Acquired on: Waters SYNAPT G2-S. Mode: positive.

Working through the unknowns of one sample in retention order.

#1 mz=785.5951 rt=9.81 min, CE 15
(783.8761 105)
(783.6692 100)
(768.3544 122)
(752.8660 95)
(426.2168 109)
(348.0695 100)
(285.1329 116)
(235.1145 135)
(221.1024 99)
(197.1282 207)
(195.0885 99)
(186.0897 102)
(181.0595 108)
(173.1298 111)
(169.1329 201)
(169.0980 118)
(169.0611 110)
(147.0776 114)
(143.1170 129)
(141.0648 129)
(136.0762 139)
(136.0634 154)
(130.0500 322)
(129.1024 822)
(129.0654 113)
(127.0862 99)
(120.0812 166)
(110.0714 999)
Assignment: Small ions: 130.0500 C5H8NO3+, 120.0812 C8H10N+. No confident formula. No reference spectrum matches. The spectrum may be mixed.

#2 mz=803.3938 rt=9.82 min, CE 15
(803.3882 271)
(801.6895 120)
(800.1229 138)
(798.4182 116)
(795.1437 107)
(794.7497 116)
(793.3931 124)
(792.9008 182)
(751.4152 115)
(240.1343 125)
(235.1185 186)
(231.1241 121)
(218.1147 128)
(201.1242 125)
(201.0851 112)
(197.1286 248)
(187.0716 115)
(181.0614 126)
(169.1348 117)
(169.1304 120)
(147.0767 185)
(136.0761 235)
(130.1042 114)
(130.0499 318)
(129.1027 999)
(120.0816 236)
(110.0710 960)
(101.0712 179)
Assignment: Small ions: 169.1348 C9H17N2O+, 130.0499 C5H8NO3+, 120.0816 C8H10N+, 101.0712 C4H9N2O+. No confident formula. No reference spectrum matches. The spectrum may be mixed.

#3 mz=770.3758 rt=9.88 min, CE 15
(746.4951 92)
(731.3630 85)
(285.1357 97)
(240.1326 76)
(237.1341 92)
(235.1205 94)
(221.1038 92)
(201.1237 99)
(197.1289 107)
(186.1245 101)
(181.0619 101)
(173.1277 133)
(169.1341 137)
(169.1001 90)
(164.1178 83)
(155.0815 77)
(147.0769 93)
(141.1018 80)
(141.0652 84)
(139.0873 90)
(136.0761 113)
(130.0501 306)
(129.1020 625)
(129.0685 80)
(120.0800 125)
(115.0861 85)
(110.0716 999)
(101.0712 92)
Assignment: Small ions: 139.0873 C7H11N2O+, 130.0501 C5H8NO3+, 115.0861 C5H11N2O+, 101.0712 C4H9N2O+. No confident formula. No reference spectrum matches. The spectrum may be mixed.

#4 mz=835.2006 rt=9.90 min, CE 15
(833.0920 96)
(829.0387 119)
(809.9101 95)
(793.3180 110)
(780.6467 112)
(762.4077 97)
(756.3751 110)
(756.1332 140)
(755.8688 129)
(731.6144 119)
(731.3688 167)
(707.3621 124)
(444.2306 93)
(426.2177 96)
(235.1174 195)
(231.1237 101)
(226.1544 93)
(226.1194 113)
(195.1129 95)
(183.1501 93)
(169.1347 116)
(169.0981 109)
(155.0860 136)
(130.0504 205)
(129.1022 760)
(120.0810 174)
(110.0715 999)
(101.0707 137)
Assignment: Small ions: 169.1347 C9H17N2O+, 155.0860 C12H11+, 130.0504 C5H8NO3+, 120.0810 C8H10N+, 101.0707 C4H9N2O+. No confident formula. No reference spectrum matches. The spectrum may be mixed.

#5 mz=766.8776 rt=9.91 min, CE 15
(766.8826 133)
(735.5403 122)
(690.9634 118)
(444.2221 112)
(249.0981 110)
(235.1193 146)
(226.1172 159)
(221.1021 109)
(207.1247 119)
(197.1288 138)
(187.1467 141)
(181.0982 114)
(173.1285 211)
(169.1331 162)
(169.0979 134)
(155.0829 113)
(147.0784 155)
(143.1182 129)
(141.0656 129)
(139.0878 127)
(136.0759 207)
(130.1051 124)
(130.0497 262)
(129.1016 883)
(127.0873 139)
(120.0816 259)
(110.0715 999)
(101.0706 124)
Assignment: Small ions: 139.0878 C7H11N2O+, 130.0497 C5H8NO3+, 127.0873 C6H11N2O+, 120.0816 C8H10N+, 101.0706 C4H9N2O+. No confident formula. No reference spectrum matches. The spectrum may be mixed.

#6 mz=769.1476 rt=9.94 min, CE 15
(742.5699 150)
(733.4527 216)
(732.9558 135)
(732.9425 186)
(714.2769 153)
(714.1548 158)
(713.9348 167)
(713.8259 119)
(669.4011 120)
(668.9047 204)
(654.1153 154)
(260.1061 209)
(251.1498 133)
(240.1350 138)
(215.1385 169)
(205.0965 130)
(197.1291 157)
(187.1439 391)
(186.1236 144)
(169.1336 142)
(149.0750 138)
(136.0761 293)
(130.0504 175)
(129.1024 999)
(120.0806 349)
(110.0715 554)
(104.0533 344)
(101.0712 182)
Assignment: Small ions: 130.0504 C5H8NO3+, 120.0806 C8H10N+, 101.0712 C4H9N2O+. No confident formula. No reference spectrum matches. The spectrum may be mixed.

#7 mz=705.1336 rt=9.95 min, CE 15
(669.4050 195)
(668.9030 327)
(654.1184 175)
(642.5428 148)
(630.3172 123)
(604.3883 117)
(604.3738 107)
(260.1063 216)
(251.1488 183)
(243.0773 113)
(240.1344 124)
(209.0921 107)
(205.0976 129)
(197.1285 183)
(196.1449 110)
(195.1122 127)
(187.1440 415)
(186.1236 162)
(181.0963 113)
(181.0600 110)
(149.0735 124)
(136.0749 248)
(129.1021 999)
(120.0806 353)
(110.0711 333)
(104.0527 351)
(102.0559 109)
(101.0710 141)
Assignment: Small ions: 120.0806 C8H10N+, 102.0559 C4H8NO2+, 101.0710 C4H9N2O+. No confident formula. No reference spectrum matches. The spectrum may be mixed.

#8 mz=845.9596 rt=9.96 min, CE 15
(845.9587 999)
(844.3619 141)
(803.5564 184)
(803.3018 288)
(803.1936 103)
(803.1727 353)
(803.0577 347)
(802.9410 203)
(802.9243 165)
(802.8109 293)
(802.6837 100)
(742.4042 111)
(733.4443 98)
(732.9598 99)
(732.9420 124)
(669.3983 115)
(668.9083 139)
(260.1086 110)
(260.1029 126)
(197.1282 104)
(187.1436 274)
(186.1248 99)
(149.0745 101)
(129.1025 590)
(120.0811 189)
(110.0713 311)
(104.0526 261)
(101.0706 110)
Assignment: Small ions: 120.0811 C8H10N+, 101.0706 C4H9N2O+. No confident formula. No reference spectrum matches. The spectrum may be mixed.

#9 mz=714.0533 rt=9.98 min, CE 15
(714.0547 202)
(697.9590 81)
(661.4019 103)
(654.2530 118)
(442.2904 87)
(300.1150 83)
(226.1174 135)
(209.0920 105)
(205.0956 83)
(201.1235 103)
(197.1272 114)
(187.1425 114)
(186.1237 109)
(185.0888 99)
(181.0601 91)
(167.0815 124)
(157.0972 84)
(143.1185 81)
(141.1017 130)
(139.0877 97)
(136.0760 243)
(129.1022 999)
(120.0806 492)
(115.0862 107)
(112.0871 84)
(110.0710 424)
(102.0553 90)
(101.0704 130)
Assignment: Small ions: 139.0877 C7H11N2O+, 120.0806 C8H10N+, 115.0862 C5H11N2O+, 102.0553 C4H8NO2+, 101.0704 C4H9N2O+. No confident formula. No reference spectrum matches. The spectrum may be mixed.

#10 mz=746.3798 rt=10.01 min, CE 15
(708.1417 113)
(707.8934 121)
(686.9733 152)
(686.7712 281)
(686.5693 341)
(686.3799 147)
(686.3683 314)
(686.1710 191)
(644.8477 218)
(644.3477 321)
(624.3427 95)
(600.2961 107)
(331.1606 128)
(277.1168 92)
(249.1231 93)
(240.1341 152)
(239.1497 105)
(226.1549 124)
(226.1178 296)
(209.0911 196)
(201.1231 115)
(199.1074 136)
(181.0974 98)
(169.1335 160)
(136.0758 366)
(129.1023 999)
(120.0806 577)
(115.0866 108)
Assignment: Small ions: 120.0806 C8H10N+, 115.0866 C5H11N2O+. No confident formula. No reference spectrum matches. The spectrum may be mixed.

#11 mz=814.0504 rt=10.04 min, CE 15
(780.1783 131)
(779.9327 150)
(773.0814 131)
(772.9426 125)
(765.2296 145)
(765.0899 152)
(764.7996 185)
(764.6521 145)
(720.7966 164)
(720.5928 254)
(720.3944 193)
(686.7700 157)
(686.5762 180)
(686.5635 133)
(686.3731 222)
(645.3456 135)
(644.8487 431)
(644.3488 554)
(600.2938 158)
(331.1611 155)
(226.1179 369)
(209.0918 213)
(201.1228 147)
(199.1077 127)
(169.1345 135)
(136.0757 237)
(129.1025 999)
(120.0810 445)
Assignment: Small ions: 169.1345 C9H17N2O+, 120.0810 C8H10N+. No confident formula. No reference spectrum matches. The spectrum may be mixed.

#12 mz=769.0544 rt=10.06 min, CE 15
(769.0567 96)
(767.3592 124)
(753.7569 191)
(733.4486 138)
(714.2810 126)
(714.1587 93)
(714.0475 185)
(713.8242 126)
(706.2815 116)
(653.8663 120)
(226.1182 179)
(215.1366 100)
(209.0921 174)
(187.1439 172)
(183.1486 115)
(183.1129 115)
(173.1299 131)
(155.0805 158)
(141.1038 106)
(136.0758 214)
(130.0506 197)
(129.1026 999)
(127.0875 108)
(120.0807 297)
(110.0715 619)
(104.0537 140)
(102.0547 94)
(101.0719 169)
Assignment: Small ions: 127.0875 C6H11N2O+, 120.0807 C8H10N+, 102.0547 C4H8NO2+, 101.0719 C4H9N2O+. No confident formula. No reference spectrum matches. The spectrum may be mixed.

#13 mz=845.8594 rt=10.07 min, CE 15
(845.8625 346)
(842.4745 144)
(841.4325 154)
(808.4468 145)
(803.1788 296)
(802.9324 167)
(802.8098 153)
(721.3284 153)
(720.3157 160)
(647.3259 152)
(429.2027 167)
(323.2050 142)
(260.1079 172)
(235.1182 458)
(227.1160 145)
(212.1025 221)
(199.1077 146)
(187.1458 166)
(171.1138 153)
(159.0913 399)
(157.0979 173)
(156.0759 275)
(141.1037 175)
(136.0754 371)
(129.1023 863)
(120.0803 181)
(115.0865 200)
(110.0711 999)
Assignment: Small ions: 159.0913 C10H11N2+, 115.0865 C5H11N2O+. No confident formula. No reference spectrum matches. The spectrum may be mixed.

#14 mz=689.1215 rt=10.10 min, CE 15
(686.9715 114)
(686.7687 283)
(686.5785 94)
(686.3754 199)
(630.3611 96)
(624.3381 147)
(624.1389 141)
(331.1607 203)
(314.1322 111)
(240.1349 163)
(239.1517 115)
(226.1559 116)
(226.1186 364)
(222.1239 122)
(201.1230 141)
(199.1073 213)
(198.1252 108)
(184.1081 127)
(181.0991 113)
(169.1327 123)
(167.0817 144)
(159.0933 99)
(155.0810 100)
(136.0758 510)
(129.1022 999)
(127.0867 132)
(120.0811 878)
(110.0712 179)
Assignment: Small ions: 120.0811 C8H10N+. No confident formula. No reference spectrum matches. The spectrum may be mixed.

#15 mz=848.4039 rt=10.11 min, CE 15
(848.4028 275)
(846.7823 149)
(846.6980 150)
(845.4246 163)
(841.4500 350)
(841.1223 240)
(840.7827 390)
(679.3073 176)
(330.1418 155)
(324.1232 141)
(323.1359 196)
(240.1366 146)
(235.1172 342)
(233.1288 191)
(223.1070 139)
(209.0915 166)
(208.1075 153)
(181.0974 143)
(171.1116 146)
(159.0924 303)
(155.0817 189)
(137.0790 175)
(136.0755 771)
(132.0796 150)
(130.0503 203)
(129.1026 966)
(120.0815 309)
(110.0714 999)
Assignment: Small ions: 130.0503 C5H8NO3+, 120.0815 C8H10N+. No confident formula. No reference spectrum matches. The spectrum may be mixed.

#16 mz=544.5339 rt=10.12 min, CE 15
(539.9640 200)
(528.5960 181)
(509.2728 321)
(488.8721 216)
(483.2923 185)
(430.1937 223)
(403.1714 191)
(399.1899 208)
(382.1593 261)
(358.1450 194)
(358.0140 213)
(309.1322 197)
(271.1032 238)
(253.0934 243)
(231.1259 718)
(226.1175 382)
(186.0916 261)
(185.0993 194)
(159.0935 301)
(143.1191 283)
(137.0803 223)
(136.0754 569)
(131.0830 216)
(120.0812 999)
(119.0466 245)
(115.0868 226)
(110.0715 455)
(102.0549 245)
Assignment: Small ions: 143.1191 C7H15N2O+, 120.0812 C8H10N+, 115.0868 C5H11N2O+, 102.0549 C4H8NO2+. No confident formula. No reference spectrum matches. The spectrum may be mixed.

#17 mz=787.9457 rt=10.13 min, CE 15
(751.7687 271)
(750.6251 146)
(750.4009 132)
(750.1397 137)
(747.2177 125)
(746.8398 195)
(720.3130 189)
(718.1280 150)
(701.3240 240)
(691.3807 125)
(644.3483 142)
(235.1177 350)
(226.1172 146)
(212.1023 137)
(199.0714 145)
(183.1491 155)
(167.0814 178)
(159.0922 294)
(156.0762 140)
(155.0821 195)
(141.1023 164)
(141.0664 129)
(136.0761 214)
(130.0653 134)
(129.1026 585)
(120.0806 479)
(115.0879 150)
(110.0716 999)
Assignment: Small ions: 130.0653 C9H8N+, 120.0806 C8H10N+, 115.0879 C5H11N2O+. No confident formula. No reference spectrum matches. The spectrum may be mixed.

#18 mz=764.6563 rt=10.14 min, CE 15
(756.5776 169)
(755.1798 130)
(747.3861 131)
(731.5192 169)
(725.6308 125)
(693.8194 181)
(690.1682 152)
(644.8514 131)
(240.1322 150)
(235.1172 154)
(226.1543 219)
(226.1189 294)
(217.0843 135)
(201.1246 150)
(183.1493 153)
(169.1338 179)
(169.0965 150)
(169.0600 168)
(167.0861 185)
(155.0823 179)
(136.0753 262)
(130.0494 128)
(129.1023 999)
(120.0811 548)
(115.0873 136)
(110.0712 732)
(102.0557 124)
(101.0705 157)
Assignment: Small ions: 120.0811 C8H10N+, 115.0873 C5H11N2O+, 102.0557 C4H8NO2+, 101.0705 C4H9N2O+. No confident formula. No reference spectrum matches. The spectrum may be mixed.

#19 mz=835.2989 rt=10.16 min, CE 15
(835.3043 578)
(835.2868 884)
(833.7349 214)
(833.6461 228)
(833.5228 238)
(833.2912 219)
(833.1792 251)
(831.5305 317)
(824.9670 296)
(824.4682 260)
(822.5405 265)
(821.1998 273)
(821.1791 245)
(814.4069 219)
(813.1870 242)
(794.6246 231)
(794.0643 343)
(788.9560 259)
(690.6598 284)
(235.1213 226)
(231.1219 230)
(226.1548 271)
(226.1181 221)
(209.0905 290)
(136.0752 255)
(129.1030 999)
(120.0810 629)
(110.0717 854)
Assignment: Small ions: 129.1030 C6H13N2O+, 120.0810 C8H10N+. No confident formula. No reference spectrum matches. The spectrum may be mixed.
